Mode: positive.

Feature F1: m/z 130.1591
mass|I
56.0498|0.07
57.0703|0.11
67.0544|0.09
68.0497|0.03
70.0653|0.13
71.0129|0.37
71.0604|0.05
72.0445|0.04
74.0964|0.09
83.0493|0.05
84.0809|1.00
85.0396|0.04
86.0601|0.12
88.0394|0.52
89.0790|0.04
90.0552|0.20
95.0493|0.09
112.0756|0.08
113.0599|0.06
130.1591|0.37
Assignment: Best ion formula, uncertain: C8H20N+. Much of the strong signal is not assigned to this ion. The spectrum may be mixed. Elutes at 13.2 min. Energy setting: 53.

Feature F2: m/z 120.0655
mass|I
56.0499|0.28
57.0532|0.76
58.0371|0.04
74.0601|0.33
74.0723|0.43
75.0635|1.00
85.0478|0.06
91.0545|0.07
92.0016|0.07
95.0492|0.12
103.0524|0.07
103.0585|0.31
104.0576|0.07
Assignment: Likely formula C4H9NO3 ([M+H]+, ion C4H10NO3+). Elutes at 11.2 min. Energy setting: 53.

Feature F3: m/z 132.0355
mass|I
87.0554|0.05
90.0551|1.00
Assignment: Low-mass fragments fit 87.0554 C3H7N2O+. No formula scored well. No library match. The spectrum may be mixed. Elutes at 11.3 min. Energy setting: 53.

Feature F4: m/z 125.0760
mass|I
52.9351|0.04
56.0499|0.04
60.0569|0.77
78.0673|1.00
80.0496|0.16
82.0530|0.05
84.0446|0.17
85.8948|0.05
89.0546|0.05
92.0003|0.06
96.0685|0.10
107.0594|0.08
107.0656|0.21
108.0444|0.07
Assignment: Mass differences fit H2O to 107.0656. No formula scored well. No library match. Elutes at 13.2 min. Energy setting: 53.

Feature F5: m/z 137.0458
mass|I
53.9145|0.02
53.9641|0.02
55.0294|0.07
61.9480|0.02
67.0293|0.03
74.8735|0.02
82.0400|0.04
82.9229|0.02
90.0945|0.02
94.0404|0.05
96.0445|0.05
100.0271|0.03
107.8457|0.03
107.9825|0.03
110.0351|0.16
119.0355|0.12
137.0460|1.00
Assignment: [M+H]+ of C5H4N4O, probably Hypoxanthine, Oc1ncnc2nc[nH]c12. Confidence 0.74. Elutes at 13.3 min. Energy setting: 53.
Chance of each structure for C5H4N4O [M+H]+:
Hypoxanthine, Oc1ncnc2nc[nH]c12 (0.74)
Allopurinol, Oc1ncnc2n[nH]cc12 (0.05)
not listed (0.21)
Peak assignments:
55.0294 C2H3N2+ loss of C3H2N2O
67.0293 C3H3N2+ loss of C2H2N2O
82.0400 C3H4N3+ loss of C2HNO
94.0404 C4H4N3+ loss of HNCO
110.0351 C4H4N3O+ loss of HCN
119.0355 C5H3N4+ loss of H2O
137.0460 C5H5N4O+ (precursor)

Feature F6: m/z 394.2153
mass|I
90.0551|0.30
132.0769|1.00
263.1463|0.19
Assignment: Formula candidates: C20H32N3O3S+ (score 0.54, explains 84%). Top candidate: [M+H]+ of C20H31N3O3S. If C20H32N3O3S+: fragment formulas: 263.1463 C16H23OS+, 132.0769 C4H10N3O2+, 90.0551 C3H8NO2+. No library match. Elutes at 11.3 min. Energy setting: 53.

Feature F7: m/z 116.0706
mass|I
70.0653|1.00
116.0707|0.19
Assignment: Likely formula C5H9NO2 ([M+H]+, ion C5H10NO2+). Class: Carboxylic acids and derivatives. Confidence 0.77. Elutes at 13.1 min. Energy setting: 53.
Chance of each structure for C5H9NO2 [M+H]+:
Proline, O=C(O)C1CCCN1 (0.34)
not listed (0.66)
Peak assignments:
70.0653 C4H8N+ loss of CH2O2
116.0707 C5H10NO2+ (precursor)

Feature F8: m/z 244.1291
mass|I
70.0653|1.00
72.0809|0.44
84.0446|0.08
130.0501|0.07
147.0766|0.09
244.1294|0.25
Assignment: Likely Pro-Gln, NC(=O)CCC(NC(=O)C1CCCN1)C(=O)O or a close isomer (C10H17N3O4, [M+H]+). Confidence 0.80. Elutes at 12.2 min. Energy setting: 53.
Chance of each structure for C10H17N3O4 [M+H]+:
Pro-Gln, NC(=O)CCC(NC(=O)C1CCCN1)C(=O)O (0.80)
not listed (0.20)
Peak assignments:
70.0653 C4H8N+
72.0809 C4H10N+
84.0446 C4H6NO+
130.0501 C5H8NO3+
147.0766 C5H11N2O3+ loss of C5H7NO
244.1294 C10H18N3O4+ (precursor)

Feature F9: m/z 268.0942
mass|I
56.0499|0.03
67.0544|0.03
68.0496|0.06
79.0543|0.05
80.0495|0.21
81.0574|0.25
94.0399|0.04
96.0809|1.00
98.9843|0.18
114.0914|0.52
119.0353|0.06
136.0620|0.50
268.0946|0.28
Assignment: Low-mass fragments fit 136.0620 C5H6N5+, 119.0353 C5H3N4+, 114.0914 C6H12NO+, 96.0809 C6H10N+, 80.0495 C5H6N+, 79.0543 C6H7+, 68.0496 C4H6N+. Often a marker: 136.0620 (protonated adenine); isomers are possible. No formula scored well. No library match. Elutes at 12.8 min. Energy setting: 53.

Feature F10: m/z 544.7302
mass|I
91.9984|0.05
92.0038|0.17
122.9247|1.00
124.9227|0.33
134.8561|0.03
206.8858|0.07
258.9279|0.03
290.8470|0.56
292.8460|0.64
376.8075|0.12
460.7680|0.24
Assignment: Reads as inorganic or metal-containing ion. Confidence 0.80. Elutes at 10.8 min. Energy setting: 53.

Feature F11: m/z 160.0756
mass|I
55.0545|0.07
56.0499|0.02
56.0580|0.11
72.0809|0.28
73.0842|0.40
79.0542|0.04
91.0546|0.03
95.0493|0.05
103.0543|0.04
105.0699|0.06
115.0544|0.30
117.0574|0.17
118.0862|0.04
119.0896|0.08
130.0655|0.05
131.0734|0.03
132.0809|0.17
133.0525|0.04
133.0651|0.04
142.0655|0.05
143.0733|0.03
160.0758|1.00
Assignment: Likely formula C10H9NO ([M+H]+, ion C10H10NO+). Confidence 0.83. Elutes at 13.3 min. Energy setting: 53.
Chance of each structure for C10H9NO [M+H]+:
4-pyrrol-1-ylphenol, Oc1ccc(-n2cccc2)cc1 (0.14)
not listed (0.86)
Peak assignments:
55.0545 C4H7+
56.0499 C3H6N+
79.0542 C6H7+ loss of C4H3NO
91.0546 C7H7+ loss of C3H3NO
95.0493 C6H7O+ loss of C4H3N
103.0543 C8H7+ loss of C2H3NO
105.0699 C8H9+ loss of C2HNO
115.0544 C9H7+ loss of CH3NO
117.0574 C8H7N+•
130.0655 C9H8N+ loss of CH2O
132.0809 C9H10N+ loss of CO
133.0525 C8H7NO+•
133.0651 C9H9O+ loss of HCN
142.0655 C10H8N+ loss of H2O
160.0758 C10H10NO+ (precursor)

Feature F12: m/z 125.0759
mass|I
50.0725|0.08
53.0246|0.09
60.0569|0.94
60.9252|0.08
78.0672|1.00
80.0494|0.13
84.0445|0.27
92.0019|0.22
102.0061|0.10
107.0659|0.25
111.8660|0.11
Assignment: No formula scored well. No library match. The spectrum may be mixed. Elutes at 13.5 min. Energy setting: 53.

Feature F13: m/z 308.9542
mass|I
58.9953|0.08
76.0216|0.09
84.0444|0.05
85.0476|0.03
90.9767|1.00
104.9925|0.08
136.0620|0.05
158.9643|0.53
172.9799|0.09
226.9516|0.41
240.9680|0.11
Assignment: Reads as inorganic or metal-containing ion. Confidence 0.80. Elutes at 11.7 min. Energy setting: 53.

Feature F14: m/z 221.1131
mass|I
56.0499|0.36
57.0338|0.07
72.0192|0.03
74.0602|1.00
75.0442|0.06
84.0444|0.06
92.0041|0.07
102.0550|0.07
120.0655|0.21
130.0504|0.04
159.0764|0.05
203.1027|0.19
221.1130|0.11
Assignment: Tentatively threonyl-threonine, CC(O)C(N)C(=O)NC(C(=O)O)C(C)O or a related isomer (C8H16N2O5, [M+H]+). Confidence 0.66. Elutes at 12.3 min. Energy setting: 53.
Chance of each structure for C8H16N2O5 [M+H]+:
threonyl-threonine, CC(O)C(N)C(=O)NC(C(=O)O)C(C)O (0.66)
CC(O)C(N)C(=O)OC(C)C(N)C(=O)O (0.03)
not listed (0.31)
Peak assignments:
56.0499 C3H6N+
57.0338 C3H5O+
74.0602 C3H8NO+
75.0442 C3H7O2+
84.0444 C4H6NO+
102.0550 C4H8NO2+
120.0655 C4H10NO3+
130.0504 C5H8NO3+ loss of C3H9NO2
159.0764 C6H11N2O3+ loss of C2H6O2
203.1027 C8H15N2O4+ loss of H2O
221.1130 C8H17N2O5+ (precursor)

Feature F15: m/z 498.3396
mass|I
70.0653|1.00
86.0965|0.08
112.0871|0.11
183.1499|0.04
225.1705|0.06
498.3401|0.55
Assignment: Best ion formula, uncertain: C23H44N7O5+. Confidence 0.88. Elutes at 12.6 min. Energy setting: 53.
Peak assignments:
70.0653 C4H8N+
86.0965 C5H12N+
112.0871 C5H10N3+
225.1705 C11H21N4O+
498.3401 C23H44N7O5+ (precursor)

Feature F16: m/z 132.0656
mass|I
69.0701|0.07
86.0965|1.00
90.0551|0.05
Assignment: Composition C5H10NO3+; not identified further. A better scan would help confirm this. Much of the strong signal is not assigned to this ion. The spectrum may be mixed. Elutes at 13.3 min. Energy setting: 53.

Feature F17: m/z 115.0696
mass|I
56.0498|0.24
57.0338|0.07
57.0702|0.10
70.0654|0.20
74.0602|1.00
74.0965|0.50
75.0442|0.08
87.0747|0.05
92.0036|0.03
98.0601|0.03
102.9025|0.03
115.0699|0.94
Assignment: Best ion formula, uncertain: C4H8N3O+. What was isolated is the M+1 isotope of that ion. Confidence 0.87. Elutes at 12.9 min. Energy setting: 53.

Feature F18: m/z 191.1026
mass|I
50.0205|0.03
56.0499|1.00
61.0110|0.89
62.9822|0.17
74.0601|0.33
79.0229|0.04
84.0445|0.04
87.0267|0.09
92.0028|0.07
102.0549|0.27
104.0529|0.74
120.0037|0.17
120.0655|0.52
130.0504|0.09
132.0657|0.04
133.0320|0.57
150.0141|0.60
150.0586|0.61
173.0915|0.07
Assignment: Likely formula C7H14N2O4 ([M+H]+, ion C7H15N2O4+). Much of the strong signal is not assigned to this ion. Elutes at 12.0 min. Energy setting: 53.

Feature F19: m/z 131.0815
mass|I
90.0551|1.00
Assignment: Composition C5H11N2O2+; not identified further. A better scan would help confirm this. Confidence 0.96. Elutes at 13.4 min. Energy setting: 53.
Peak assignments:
90.0551 C3H8NO2+ loss of C2H3N

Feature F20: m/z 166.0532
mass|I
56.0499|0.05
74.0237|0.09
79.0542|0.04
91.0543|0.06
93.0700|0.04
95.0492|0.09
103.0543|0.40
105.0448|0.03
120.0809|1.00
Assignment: Best ion formula, uncertain: C5H12NO3S+. Much of the strong signal is not assigned to this ion. The spectrum may be mixed. Elutes at 12.0 min. Energy setting: 53.

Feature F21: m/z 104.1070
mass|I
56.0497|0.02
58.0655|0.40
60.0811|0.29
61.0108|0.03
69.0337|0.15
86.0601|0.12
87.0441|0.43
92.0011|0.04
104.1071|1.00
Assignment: Composition C5H14NO+; not identified further. The spectrum may be mixed. Elutes at 13.5 min. Energy setting: 53.

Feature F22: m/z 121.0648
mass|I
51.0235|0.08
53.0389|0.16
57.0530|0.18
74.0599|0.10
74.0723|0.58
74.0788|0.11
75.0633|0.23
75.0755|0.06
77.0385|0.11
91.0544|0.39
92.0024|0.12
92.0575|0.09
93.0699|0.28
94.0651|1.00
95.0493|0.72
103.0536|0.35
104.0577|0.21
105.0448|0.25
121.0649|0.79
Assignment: Composition C8H9O+; not identified further. A better scan would help confirm this. Elutes at 13.2 min. Energy setting: 53.

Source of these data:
Organism or sample type: Mus musculus
MS platform: Thermo Q Exactive Orbitrap
Preparation in this study: Duodenal content extracted with acetone/acetonitrile/methanol with amino acid internal standards; HILIC (ZIC-HILIC) LC-MS/MS on Q Exactive Orbitrap, polarity switching, data-dependent MS2; QC-based normalization.
Study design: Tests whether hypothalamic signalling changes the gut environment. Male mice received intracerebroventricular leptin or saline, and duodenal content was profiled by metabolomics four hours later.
Time: 4 h after injection
Treatment: vehicle (saline)
Material: duodenum intestinal content
This injection: treatment group: Vehicle
Data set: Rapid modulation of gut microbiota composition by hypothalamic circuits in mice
